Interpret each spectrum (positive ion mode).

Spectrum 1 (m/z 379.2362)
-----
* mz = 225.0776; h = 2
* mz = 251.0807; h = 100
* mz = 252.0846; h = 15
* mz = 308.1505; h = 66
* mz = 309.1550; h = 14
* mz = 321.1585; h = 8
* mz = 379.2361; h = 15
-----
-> Tentatively 1,4-bis(pentylamino)anthracene-9,10-dione, CCCCCNc1ccc(NCCCCC)c2c1C(=O)c1ccccc1C2=O (C24H30N2O2, [M+H]+). Class: Anthracenes. tR 575 s.
Chance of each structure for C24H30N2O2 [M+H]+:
- 1,4-bis(pentylamino)anthracene-9,10-dione, CCCCCNc1ccc(NCCCCC)c2c1C(=O)c1ccccc1C2=O 0.51
- 1,4-bis(3-methylbutylamino)anthracene-9,10-dione, CC(C)CCNc1ccc(NCCC(C)C)c2c1C(=O)c1ccccc1C2=O 0.10
- something else 0.39
Annotated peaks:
- 251.0807: C15H11N2O2+
- 308.1505: C19H20N2O2+•
- 321.1585: C20H21N2O2+ (loss of C4H10)
- 379.2361: C24H31N2O2+ precursor

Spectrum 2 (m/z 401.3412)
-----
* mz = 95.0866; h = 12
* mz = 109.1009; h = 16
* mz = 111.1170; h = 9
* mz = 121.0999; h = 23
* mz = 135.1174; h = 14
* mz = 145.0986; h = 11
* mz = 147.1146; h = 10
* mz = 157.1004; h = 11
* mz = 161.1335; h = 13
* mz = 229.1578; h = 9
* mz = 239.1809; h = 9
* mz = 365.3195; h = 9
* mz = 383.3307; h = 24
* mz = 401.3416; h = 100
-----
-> Composition C27H45O2+; not identified further. tR 578 s.

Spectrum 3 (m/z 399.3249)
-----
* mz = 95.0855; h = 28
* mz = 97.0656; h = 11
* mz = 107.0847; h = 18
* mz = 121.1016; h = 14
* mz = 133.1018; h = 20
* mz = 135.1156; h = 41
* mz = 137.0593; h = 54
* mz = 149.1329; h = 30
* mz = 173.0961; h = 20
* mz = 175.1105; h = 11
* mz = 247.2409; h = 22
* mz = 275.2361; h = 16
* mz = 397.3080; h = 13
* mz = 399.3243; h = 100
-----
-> Ion formula probably C27H43O2+. Class: Steroids and steroid derivatives. tR 582 s.
Chance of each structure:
- Calcitriol, C=C1C(=CC=C2CCCC3(C)C2CCC3C(C)CCCC(C)(C)O)CC(O)CC1O as [M+H-H2O]+ 0.27
- Secalciferol, C=C1CCC(O)CC1=CC=C1CCCC2(C)C1CCC2C(C)CCC(O)C(C)(C)O as [M+H-H2O]+ 0.12
- CC(C)CCCC(C)C1CCC2C3CCC45OC4C(=O)C=CC5(C)C3CCC12C as [M+H]+ 0.08
- CC(CCCC(C)(C)O)C1CCC2C3CC=C4CC(=O)C=CC4(C)C3CCC12C as [M+H]+ 0.06
- Tacalcitol, C=C1C(=CC=C2CCCC3(C)C2CCC3C(C)CCC(O)C(C)C)CC(O)CC1O as [M+H-H2O]+ 0.04
- something else 0.43
Annotated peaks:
- 95.0855: C7H11+
- 97.0656: C6H9O+
- 107.0847: C8H11+
- 121.1016: C9H13+
- 133.1018: C10H13+
- 137.0593: C8H9O2+
- 149.1329: C11H17+
- 173.0961: C12H13O+
- 247.2409: C18H31+
- 275.2361: C19H31O+
- 399.3243: C27H43O2+ precursor

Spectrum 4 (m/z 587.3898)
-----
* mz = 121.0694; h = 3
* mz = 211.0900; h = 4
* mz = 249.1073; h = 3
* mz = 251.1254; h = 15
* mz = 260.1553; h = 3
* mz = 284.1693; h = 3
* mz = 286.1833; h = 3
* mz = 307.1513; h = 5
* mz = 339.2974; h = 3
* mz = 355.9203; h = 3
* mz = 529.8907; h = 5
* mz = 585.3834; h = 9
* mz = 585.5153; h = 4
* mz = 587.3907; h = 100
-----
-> Ion formula probably C33H56NaO7+. A better scan would help confirm this. tR 582 s.

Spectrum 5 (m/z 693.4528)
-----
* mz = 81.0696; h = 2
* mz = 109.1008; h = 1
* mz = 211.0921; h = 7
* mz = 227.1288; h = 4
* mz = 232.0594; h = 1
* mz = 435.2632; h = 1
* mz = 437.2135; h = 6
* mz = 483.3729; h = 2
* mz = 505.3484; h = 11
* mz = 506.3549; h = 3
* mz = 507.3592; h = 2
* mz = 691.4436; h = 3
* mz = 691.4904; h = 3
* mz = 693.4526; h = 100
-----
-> Composition C37H66NaO10+; not identified further. A better scan would help confirm this. tR 584 s.

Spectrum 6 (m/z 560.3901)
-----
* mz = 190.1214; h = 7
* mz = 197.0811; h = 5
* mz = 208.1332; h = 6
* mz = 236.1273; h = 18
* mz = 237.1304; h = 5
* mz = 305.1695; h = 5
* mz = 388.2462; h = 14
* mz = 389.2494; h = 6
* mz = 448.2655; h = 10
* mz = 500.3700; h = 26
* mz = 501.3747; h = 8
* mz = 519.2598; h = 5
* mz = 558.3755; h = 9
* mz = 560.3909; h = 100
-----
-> C31H55NNaO6+; most likely C31H55NO6 as [M+Na]+. No structure assigned. tR 585 s.
Annotated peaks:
- 197.0811: C10H13O4+
- 208.1332: C12H18NO2+
- 236.1273: C13H18NO3+
- 388.2462: C21H35NNaO4+
- 448.2655: C23H39NNaO6+
- 500.3700: C29H51NNaO4+ (loss of C2H4O2)
- 560.3909: C31H55NNaO6+ precursor

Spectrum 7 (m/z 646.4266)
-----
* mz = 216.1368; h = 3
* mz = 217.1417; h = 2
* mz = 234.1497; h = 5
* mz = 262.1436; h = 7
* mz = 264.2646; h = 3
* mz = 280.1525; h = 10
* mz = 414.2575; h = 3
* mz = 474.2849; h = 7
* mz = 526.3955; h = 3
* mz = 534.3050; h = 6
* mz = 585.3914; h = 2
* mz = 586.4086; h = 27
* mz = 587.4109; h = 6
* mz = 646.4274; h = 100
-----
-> Ion formula probably C35H61NNaO8+. tR 586 s.
Annotated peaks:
- 216.1368: C12H19NNaO+
- 234.1497: C14H20NO2+
- 262.1436: C15H20NO3+
- 264.2646: C16H35NNa+
- 280.1525: C13H23NNaO4+
- 534.3050: C27H45NNaO8+
- 646.4274: C35H61NNaO8+ precursor

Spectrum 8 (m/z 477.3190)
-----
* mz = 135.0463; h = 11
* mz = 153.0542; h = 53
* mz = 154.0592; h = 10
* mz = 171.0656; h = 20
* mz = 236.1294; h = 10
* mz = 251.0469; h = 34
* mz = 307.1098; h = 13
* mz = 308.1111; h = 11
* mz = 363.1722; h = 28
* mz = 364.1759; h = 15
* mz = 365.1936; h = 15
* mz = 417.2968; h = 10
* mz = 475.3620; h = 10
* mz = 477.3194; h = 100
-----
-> Ion formula probably C26H46NaO6+. A better scan would help confirm this. tR 587 s.

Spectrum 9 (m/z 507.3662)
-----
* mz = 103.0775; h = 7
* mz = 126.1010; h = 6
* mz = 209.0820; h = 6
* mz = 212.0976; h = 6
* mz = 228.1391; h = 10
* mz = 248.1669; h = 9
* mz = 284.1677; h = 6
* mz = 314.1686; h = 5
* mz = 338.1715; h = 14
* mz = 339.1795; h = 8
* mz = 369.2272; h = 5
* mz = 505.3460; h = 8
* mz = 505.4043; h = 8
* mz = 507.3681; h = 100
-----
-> Ion formula probably C28H52NaO6+. A better scan would help confirm this. tR 587 s.

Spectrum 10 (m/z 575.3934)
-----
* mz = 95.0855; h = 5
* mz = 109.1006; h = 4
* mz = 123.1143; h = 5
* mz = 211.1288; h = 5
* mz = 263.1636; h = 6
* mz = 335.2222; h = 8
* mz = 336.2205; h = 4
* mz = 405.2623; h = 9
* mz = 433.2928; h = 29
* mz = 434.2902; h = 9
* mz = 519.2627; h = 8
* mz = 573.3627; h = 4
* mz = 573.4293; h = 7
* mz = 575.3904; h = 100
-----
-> Ion formula probably C34H55O7+. tR 588 s.
Annotated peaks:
- 95.0855: C7H11+
- 109.1006: C8H13+
- 263.1636: C16H23O3+
- 335.2222: C20H31O4+
- 405.2623: C24H37O5+
- 433.2928: C26H41O5+
- 575.3904: C34H55O7+ precursor

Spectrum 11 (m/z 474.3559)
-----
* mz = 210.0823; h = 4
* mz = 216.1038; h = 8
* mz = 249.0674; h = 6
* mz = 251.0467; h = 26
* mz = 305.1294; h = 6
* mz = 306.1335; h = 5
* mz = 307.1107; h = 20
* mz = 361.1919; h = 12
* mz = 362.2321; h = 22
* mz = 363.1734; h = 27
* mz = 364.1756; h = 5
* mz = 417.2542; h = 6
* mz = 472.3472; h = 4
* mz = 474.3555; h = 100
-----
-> Ion formula probably C29H48NO4+. A better scan would help confirm this. tR 591 s.

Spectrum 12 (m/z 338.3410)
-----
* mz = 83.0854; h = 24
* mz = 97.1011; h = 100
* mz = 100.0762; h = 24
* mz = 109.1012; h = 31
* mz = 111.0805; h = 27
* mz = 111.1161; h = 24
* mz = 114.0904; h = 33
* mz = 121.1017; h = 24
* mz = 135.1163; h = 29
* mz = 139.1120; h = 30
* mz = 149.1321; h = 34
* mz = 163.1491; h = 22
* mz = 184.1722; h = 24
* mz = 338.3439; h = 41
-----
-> C22H44NO+; most likely C22H43NO as [M+H]+. No structure assigned. Class: Fatty Acyls. tR 596 s.
Annotated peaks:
- 83.0854: C6H11+
- 97.1011: C7H13+
- 100.0762: C5H10NO+
- 109.1012: C8H13+
- 111.0805: C7H11O+
- 111.1161: C8H15+
- 114.0904: C6H12NO+
- 121.1017: C9H13+
- 135.1163: C10H15+
- 139.1120: C9H15O+
- 149.1321: C11H17+
- 338.3439: C22H44NO+ precursor

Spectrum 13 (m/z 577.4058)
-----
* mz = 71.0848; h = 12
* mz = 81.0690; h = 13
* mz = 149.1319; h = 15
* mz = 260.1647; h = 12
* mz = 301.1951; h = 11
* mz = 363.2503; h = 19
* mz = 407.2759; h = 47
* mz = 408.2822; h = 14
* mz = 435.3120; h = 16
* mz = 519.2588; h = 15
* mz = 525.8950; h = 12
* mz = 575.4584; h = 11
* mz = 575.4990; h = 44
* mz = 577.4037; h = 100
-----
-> Fragments with one fitting formula: 149.1319 C11H17+, 81.0690 C6H9+, 71.0848 C5H11+. tR 602 s.

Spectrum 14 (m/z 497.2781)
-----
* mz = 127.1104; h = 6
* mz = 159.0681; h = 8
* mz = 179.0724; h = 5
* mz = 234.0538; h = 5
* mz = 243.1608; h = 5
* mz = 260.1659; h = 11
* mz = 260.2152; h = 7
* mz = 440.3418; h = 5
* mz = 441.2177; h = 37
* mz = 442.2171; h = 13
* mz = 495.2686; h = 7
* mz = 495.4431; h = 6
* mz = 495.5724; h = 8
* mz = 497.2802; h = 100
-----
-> Tentatively Cc1c(C)c(S(=O)(=O)NC(N)=NCCCC(N)C(=O)OC(C)(C)C)c(C)c2c1OC(C)(C)CC2 (C24H40N4O5S, [M+H]+). A better scan would help confirm this. tR 603 s.
Chance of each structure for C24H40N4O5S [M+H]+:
- Cc1c(C)c(S(=O)(=O)NC(N)=NCCCC(N)C(=O)OC(C)(C)C)c(C)c2c1OC(C)(C)CC2 0.51
- Cc1c(C)c(S(=O)(=O)NC(N)=NCCCCNC(=O)OC(C)(C)C)c(C)c2c1OC(C)(C)CC2 0.04
- something else 0.45
Annotated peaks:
- 159.0681: C10H9NO+•
- 243.1608: C14H19N4+
- 260.2152: C13H30N3S+
- 441.2177: C20H33N4O5S+ (loss of C4H8)
- 497.2802: C24H41N4O5S+ precursor

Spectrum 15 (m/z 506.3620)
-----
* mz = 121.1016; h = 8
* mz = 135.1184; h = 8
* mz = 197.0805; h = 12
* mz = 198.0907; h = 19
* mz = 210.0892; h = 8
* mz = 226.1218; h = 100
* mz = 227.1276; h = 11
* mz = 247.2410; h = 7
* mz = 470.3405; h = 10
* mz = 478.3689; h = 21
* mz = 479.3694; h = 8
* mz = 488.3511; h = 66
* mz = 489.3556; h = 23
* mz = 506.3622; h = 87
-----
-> Mass differences fit H2O to 488.3511, CO to 478.3689. Fragments with one fitting formula: 121.1016 C9H13+. Candidate ion formulas, none certain: C26H53NO6P+ 0.43. tR 605 s.

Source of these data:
Species: Pseudomonas aeruginosa
MS platform: impact
Setting: static 24-well plate, 37 C
Porcine gastric mucin % w/v: 0.5
Time: 72 h
Strain: PAO1
Medium: Winstanley artificial sputum medium
Study: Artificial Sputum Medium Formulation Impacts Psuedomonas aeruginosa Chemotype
